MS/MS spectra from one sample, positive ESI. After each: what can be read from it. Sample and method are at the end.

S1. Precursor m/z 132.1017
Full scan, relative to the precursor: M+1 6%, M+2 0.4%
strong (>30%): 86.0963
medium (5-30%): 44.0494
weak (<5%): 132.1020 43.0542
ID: Likely Leucine, CC(C)CC(N)C(=O)O or a close isomer (C6H13NO2, [M+H]+). Class: Carboxylic acids and derivatives. (p = 0.82). Eluted at 275 s. CE 50.
Structure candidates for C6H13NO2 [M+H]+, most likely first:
- Leucine, CC(C)CC(N)C(=O)O 0.82
- none of these 0.18
Assigned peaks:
- m/z 44.0494 C2H6N+ (C4H8O2 lost)
- m/z 86.0963 C5H12N+ (CH2O2 lost)
- m/z 132.1020 C6H14NO2+ precursor

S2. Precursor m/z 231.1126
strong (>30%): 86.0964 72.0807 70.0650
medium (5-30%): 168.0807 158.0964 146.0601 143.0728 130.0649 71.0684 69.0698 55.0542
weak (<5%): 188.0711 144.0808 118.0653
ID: Likely Tetrahydroharman-3-carboxylic acid, CC1NC(C(=O)O)Cc2c1[nH]c1ccccc21 (C13H14N2O2, [M+H]+). (p = 0.75) The spectrum may be mixed. Eluted at 275 s. CE 50.
Structure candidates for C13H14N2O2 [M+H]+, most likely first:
- Tetrahydroharman-3-carboxylic acid, CC1NC(C(=O)O)Cc2c1[nH]c1ccccc21 0.75
- CC1c2c([nH]c3ccccc23)CNC1C(=O)O 0.04
- none of these 0.21
Assigned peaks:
- m/z 55.0542 C4H7+
- m/z 69.0698 C5H9+
- m/z 70.0650 C4H8N+
- m/z 72.0807 C4H10N+
- m/z 118.0653 C8H8N+
- m/z 130.0649 C9H8N+ indolylmethyl (quinolinium)
- m/z 146.0601 C9H8NO+ (C4H7NO lost)
- m/z 158.0964 C11H12N+ (C2H3NO2 lost)
- m/z 168.0807 C12H10N+ (CH5NO2 lost)
- m/z 188.0711 C11H10NO2+ (C2H5N lost)

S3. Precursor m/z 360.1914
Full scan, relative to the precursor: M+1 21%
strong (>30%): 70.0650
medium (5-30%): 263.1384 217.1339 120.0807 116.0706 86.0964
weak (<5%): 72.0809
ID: Likely Pro-Pro-Phe, O=C(O)C(Cc1ccccc1)NC(=O)C1CCCN1C(=O)C1CCCN1 or a close isomer (C19H25N3O4, [M+H]+). Class: Polypeptides. (p = 0.73). Eluted at 276 s. CE 50.
Structure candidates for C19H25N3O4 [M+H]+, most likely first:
- Pro-Pro-Phe, O=C(O)C(Cc1ccccc1)NC(=O)C1CCCN1C(=O)C1CCCN1 0.73
- none of these 0.27
Assigned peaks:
- m/z 70.0650 C4H8N+
- m/z 86.0964 C5H12N+
- m/z 116.0706 C5H10NO2+
- m/z 120.0807 C8H10N+
- m/z 217.1339 C13H17N2O+
- m/z 263.1384 C14H19N2O3+ (C5H7NO lost)

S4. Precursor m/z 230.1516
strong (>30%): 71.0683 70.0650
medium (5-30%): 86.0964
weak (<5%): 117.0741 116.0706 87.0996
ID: By mass alone: 86.0964 C5H12N+, 70.0650 C4H8N+. Commonly read as 70.0650 (proline immonium), though other structures fit. The spectrum may be mixed. Eluted at 276 s. CE 50.

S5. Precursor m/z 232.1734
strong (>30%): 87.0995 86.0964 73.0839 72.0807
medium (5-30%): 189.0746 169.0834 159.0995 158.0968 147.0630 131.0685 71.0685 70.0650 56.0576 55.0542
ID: [M+H]+ of C11H22N2O3; a weak lead is ValylIsoleucine, CCC(C)C(NC(=O)C(N)C(C)C)C(=O)O or something close to it. Class: Carboxylic acids and derivatives. The selected precursor is its M+1 isotope peak. (p = 0.51). Eluted at 276 s. CE 50.

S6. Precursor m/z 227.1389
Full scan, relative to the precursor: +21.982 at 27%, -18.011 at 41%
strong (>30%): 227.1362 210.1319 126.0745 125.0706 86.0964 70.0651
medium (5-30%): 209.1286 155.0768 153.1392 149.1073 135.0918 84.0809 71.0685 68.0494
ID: Mass differences fit H2O to 209.1286, C2H2O3 to 153.1392. By mass alone: 149.1073 C9H13N2+, 135.0918 C8H11N2+, 125.0706 C6H9N2O+, 86.0964 C5H12N+, 84.0809 C5H10N+, 70.0651 C4H8N+, 68.0494 C4H6N+. Commonly read as 86.0964 (leucine or isoleucine immonium), 84.0809 (lysine or pipecolate immonium), 70.0651 (proline immonium), though other structures fit. Eluted at 276 s. CE 50.

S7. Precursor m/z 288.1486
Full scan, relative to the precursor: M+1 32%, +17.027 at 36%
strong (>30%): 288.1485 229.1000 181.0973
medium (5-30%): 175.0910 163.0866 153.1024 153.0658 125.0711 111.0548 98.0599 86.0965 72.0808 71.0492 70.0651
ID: By mass alone: 153.1024 C8H13N2O+, 153.0658 C7H9N2O2+, 125.0711 C6H9N2O+, 111.0548 C5H7N2O+, 98.0599 C5H8NO+, 86.0965 C5H12N+, 72.0808 C4H10N+, 71.0492 C4H7O+, 70.0651 C4H8N+. Commonly read as 86.0965 (leucine or isoleucine immonium), 70.0651 (proline immonium), though other structures fit. Eluted at 276 s. CE 50.

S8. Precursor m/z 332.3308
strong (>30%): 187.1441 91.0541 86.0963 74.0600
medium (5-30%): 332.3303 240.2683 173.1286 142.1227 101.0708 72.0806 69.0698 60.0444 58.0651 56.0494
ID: Likely Benzyl-dimethyl-tetradecylammonium, CCCCCCCCCCCCCC[N+](C)(C)Cc1ccccc1 or a close isomer (C23H42N, [M]+). Class: Benzene and substituted derivatives. (p = 0.74) The spectrum may be mixed. Eluted at 276 s. CE 50.
Structure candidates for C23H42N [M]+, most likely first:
- Benzyl-dimethyl-tetradecylammonium, CCCCCCCCCCCCCC[N+](C)(C)Cc1ccccc1 0.74
- none of these 0.26
Assigned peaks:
- m/z 56.0494 C3H6N+
- m/z 58.0651 C3H8N+
- m/z 69.0698 C5H9+
- m/z 72.0806 C4H10N+
- m/z 86.0963 C5H12N+
- m/z 91.0541 C7H7+
- m/z 240.2683 C16H34N+ (C7H8 lost)
- m/z 332.3303 C23H42N+ precursor

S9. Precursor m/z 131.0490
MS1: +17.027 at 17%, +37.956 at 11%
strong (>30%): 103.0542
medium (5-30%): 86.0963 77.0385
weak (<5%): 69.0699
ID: Mass differences fit CO to 103.0542. By mass alone: 103.0542 C8H7+, 77.0385 C6H5+. Eluted at 277 s. CE 50.

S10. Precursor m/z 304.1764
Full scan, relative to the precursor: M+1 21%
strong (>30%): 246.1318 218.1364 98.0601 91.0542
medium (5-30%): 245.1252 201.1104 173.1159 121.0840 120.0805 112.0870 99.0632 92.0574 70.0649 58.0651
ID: Likely formula C15H21N5O2 ([M+H]+, ion C15H22N5O2+). Eluted at 277 s. CE 50.

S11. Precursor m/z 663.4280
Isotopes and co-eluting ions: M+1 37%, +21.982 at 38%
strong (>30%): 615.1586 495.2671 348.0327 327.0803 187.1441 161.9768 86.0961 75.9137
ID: Likely formula C15H29N3O5 ([2M+H]+, ion C30H59N6O10+). Another ion of the same compound would help confirm this. (p = 0.81). Eluted at 277 s. CE 50.
Assigned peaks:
- m/z 86.0961 C5H12N+
- m/z 187.1441 C9H19N2O2+
- m/z 495.2671 C20H39N4O10+

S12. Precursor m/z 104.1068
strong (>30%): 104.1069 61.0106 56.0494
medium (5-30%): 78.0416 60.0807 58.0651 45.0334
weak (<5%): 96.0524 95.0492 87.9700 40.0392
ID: Likely Choline, C[N+](C)(C)CCO (C5H14NO, [M]+). (p = 0.85) The spectrum may be mixed. Eluted at 277 s. CE 50.
Structure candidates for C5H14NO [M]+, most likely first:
- Choline, C[N+](C)(C)CCO 0.85
- none of these 0.15
Assigned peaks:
- m/z 45.0334 C2H5O+ (C3H9N lost)
- m/z 56.0494 C3H6N+ (C2H8O lost)
- m/z 58.0651 C3H8N+ dimethyliminium
- m/z 60.0807 C3H10N+ protonated trimethylamine
- m/z 104.1069 C5H14NO+ precursor

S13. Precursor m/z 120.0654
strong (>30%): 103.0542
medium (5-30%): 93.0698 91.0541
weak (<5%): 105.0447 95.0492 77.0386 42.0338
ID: The ion is C4H10NO3+. A better scan would help confirm this. The spectrum may be mixed. Eluted at 277 s. CE 50.

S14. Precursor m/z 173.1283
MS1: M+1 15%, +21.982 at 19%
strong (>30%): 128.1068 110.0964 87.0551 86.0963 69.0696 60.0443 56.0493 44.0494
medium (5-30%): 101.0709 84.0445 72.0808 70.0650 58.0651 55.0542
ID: Likely formula C8H16N2O2 ([M+H]+, ion C8H17N2O2+). (p = 0.70). Eluted at 278 s. CE 50.
Assigned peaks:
- m/z 44.0494 C2H6N+
- m/z 55.0542 C4H7+
- m/z 56.0493 C3H6N+
- m/z 58.0651 C3H8N+
- m/z 60.0443 C2H6NO+
- m/z 69.0696 C5H9+
- m/z 70.0650 C4H8N+
- m/z 72.0808 C4H10N+
- m/z 84.0445 C4H6NO+ (C4H11NO lost)
- m/z 86.0963 C5H12N+ (C3H5NO2 lost)
- m/z 87.0551 C3H7N2O+ (C5H10O lost)
- m/z 101.0709 C4H9N2O+ (C4H8O lost)
- m/z 110.0964 C7H12N+ (CH5NO2 lost)
- m/z 128.1068 C7H14NO+ (CH3NO lost)

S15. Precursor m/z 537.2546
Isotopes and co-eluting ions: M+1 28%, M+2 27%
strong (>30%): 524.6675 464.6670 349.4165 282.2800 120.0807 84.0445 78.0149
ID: Tentative composition C25H37N4O9+. A better scan would help confirm this. Eluted at 278 s. CE 50.

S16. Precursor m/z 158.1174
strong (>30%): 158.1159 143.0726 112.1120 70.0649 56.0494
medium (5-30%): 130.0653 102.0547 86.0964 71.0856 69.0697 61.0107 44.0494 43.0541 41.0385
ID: Likely formula C8H15NO2 ([M+H]+, ion C8H16NO2+). Class: Carboxylic acids and derivatives. (p = 0.73). Eluted at 278 s. CE 50.
Assigned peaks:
- m/z 41.0385 C3H5+
- m/z 43.0541 C3H7+
- m/z 44.0494 C2H6N+
- m/z 56.0494 C3H6N+
- m/z 69.0697 C5H9+ (C3H7NO2 lost)
- m/z 70.0649 C4H8N+ (C4H8O2 lost)
- m/z 71.0856 C5H11+ (C3H5NO2 lost)
- m/z 86.0964 C5H12N+ (C3H4O2 lost)
- m/z 102.0547 C4H8NO2+ (C4H8 lost)
- m/z 112.1120 C7H14N+ (CH2O2 lost)
- m/z 158.1159 C8H16NO2+ precursor

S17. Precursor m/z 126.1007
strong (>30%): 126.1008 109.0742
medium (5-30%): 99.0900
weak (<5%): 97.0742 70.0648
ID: Mass differences fit NH3 to 109.0742, HCN to 99.0900. Eluted at 278 s. CE 50.

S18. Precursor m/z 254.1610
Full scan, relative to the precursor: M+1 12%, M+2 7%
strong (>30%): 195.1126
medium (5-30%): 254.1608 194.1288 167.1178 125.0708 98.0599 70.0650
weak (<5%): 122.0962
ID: [M+H]+ of C11H19N5O2; a weak lead is Verpacamide A, NC(N)=NCCCC1NC(=O)C2CCCN2C1=O or something close to it. Class: Carboxylic acids and derivatives. (p = 0.59). Eluted at 278 s. CE 50.
Structure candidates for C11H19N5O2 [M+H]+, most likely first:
- Verpacamide A, NC(N)=NCCCC1NC(=O)C2CCCN2C1=O 0.59
- none of these 0.41
Assigned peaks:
- m/z 70.0650 C4H8N+
- m/z 98.0599 C5H8NO+
- m/z 125.0708 C6H9N2O+
- m/z 167.1178 C9H15N2O+ (C2H5N3O lost)
- m/z 194.1288 C10H16N3O+ (CH4N2O lost)
- m/z 195.1126 C10H15N2O2+ (CH5N3 lost)
- m/z 254.1608 C11H20N5O2+ precursor

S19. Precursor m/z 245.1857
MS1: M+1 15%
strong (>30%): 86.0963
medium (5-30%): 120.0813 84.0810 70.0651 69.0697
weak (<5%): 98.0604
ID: [M+H]+ of C12H24N2O3; a weak lead is H-Leu-Ile-OH, CCC(C)C(NC(=O)C(N)CC(C)C)C(=O)O or something close to it. Class: Carboxylic acids and derivatives. (p = 0.57). Eluted at 278 s. CE 50.
Assigned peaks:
- m/z 69.0697 C5H9+
- m/z 70.0651 C4H8N+
- m/z 84.0810 C5H10N+
- m/z 86.0963 C5H12N+
- m/z 98.0604 C5H8NO+
- m/z 120.0813 C8H10N+

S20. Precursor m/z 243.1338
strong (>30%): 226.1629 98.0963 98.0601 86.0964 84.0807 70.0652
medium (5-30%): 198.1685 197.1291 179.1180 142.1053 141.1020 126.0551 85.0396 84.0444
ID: Likely formula C11H18N2O4 ([M+H]+, ion C11H19N2O4+). Class: Carboxylic acids and derivatives. (p = 0.74) The spectrum may be mixed. Eluted at 279 s. CE 50.
Assigned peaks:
- m/z 70.0652 C4H8N+
- m/z 84.0444 C4H6NO+
- m/z 84.0807 C5H10N+
- m/z 85.0396 C3H5N2O+
- m/z 86.0964 C5H12N+
- m/z 98.0601 C5H8NO+
- m/z 98.0963 C6H12N+
- m/z 126.0551 C6H8NO2+
- m/z 141.1020 C7H13N2O+
- m/z 179.1180 C10H15N2O+ (CH2O2 + H2O lost)
- m/z 197.1291 C10H17N2O2+ (CH2O2 lost)

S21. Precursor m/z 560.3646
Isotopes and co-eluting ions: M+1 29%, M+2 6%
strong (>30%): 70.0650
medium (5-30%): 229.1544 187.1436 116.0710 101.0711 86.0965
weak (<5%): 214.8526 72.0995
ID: Candidate ion formulas, none certain: C26H50N5O8+ (score 0.14, explains 86%). By mass alone: 116.0710 C5H10NO2+, 101.0711 C4H9N2O+, 86.0965 C5H12N+, 70.0650 C4H8N+. Commonly read as 70.0650 (proline immonium), though other structures fit. Eluted at 279 s. CE 50.

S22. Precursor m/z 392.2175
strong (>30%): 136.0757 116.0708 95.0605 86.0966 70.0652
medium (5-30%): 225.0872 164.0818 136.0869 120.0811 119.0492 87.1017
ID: [M+H]+ of C20H29N3O5; a weak lead is Tyr-Ile-Pro, CCC(C)C(NC(=O)C(N)Cc1ccc(O)cc1)C(=O)N1CCCC1C(=O)O or something close to it. Class: Carboxylic acids and derivatives. (p = 0.52). Eluted at 279 s. CE 50.
Structure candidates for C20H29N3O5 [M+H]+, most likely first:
- Tyr-Ile-Pro, CCC(C)C(NC(=O)C(N)Cc1ccc(O)cc1)C(=O)N1CCCC1C(=O)O 0.24
- Tyr-Leu-Pro, CC(C)CC(NC(=O)C(N)Cc1ccc(O)cc1)C(=O)N1CCCC1C(=O)O 0.05
- Leu-Tyr-Pro, CC(C)CC(N)C(=O)NC(Cc1ccc(O)cc1)C(=O)N1CCCC1C(=O)O 0.03
- Ile-Tyr-Pro, CCC(C)C(N)C(=O)NC(Cc1ccc(O)cc1)C(=O)N1CCCC1C(=O)O 0.03
- none of these 0.65
Assigned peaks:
- m/z 70.0652 C4H8N+
- m/z 86.0966 C5H12N+
- m/z 95.0605 C5H7N2+
- m/z 116.0708 C5H10NO2+
- m/z 119.0492 C8H7O+
- m/z 120.0811 C8H10N+
- m/z 136.0757 C8H10NO+
- m/z 136.0869 C7H10N3+
- m/z 164.0818 C8H10N3O+
- m/z 225.0872 C10H13N2O4+

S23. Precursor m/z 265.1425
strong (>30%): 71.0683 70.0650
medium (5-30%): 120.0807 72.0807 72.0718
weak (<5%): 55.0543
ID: By mass alone: 120.0807 C8H10N+, 72.0807 C4H10N+, 70.0650 C4H8N+. Commonly read as 70.0650 (proline immonium), though other structures fit. The spectrum may be mixed. Eluted at 279 s. CE 50.

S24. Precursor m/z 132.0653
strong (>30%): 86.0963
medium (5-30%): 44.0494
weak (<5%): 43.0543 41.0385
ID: The ion is C5H10NO3+. A better scan would help confirm this. Much of the strong signal is not assigned to this ion. The spectrum may be mixed. Eluted at 279 s. CE 50.

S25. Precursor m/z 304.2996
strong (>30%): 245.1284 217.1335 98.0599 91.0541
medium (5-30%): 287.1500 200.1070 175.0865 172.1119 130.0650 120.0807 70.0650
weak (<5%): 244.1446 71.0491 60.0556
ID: Tentative composition C21H38N+. Much of the strong signal is not assigned to this ion. The spectrum may be mixed. Eluted at 280 s. CE 50.

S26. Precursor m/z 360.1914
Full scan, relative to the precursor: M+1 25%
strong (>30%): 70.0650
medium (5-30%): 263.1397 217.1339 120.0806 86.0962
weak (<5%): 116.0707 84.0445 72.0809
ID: Likely Pro-Pro-Phe, O=C(O)C(Cc1ccccc1)NC(=O)C1CCCN1C(=O)C1CCCN1 or a close isomer (C19H25N3O4, [M+H]+). Class: Polypeptides. (p = 0.73). Eluted at 280 s. CE 50.
Structure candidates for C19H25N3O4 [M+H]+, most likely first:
- Pro-Pro-Phe, O=C(O)C(Cc1ccccc1)NC(=O)C1CCCN1C(=O)C1CCCN1 0.73
- none of these 0.27
Assigned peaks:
- m/z 70.0650 C4H8N+
- m/z 72.0809 C4H10N+
- m/z 84.0445 C4H6NO+
- m/z 86.0962 C5H12N+
- m/z 116.0707 C5H10NO2+
- m/z 120.0806 C8H10N+
- m/z 217.1339 C13H17N2O+
- m/z 263.1397 C14H19N2O3+ (C5H7NO lost)

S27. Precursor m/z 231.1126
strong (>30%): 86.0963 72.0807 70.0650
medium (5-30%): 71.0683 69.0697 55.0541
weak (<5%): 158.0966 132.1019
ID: Likely Tetrahydroharman-3-carboxylic acid, CC1NC(C(=O)O)Cc2c1[nH]c1ccccc21 (C13H14N2O2, [M+H]+). (p = 0.83) The spectrum may be mixed. Eluted at 280 s. CE 50.
Structure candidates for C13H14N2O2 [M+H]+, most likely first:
- Tetrahydroharman-3-carboxylic acid, CC1NC(C(=O)O)Cc2c1[nH]c1ccccc21 0.83
- none of these 0.17
Assigned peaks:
- m/z 55.0541 C4H7+
- m/z 69.0697 C5H9+
- m/z 70.0650 C4H8N+
- m/z 72.0807 C4H10N+

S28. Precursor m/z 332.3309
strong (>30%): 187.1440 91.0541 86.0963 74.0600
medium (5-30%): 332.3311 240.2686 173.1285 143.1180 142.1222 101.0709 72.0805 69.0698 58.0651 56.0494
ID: Tentative composition C23H42N+. Class: Benzene and substituted derivatives. (p = 0.84) The spectrum may be mixed. Eluted at 281 s. CE 50.
Assigned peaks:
- m/z 56.0494 C3H6N+
- m/z 58.0651 C3H8N+
- m/z 69.0698 C5H9+
- m/z 72.0805 C4H10N+
- m/z 86.0963 C5H12N+
- m/z 91.0541 C7H7+
- m/z 240.2686 C16H34N+ (C7H8 lost)
- m/z 332.3311 C23H42N+ precursor

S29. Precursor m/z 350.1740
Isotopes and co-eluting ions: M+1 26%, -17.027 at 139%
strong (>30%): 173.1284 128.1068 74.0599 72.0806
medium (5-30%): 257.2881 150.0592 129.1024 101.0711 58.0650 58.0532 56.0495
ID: [M+H]+ of C14H27N3O5S; a weak lead is Thr-Val-Met, CSCCC(NC(=O)C(NC(=O)C(N)C(C)O)C(C)C)C(=O)O or something close to it. Class: Carboxylic acids and derivatives. (p = 0.67). Eluted at 281 s. CE 50.
Structure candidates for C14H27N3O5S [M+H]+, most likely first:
- Thr-Val-Met, CSCCC(NC(=O)C(NC(=O)C(N)C(C)O)C(C)C)C(=O)O 0.67
- Val-Thr-Met, CSCCC(NC(=O)C(NC(=O)C(N)C(C)C)C(C)O)C(=O)O 0.05
- none of these 0.28
Assigned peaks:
- m/z 56.0495 C3H6N+
- m/z 58.0650 C3H8N+
- m/z 72.0806 C4H10N+
- m/z 74.0599 C3H8NO+
- m/z 101.0711 C4H9N2O+
- m/z 128.1068 C7H14NO+
- m/z 129.1024 C6H13N2O+
- m/z 173.1284 C8H17N2O2+

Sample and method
Species: Escherichia coli
MS platform: Thermo Orbitrap Exploris 240
Sample: strain: clinical isolate; dose: 4x MIC; time: 0 h; material: culture supernatant
Dataset: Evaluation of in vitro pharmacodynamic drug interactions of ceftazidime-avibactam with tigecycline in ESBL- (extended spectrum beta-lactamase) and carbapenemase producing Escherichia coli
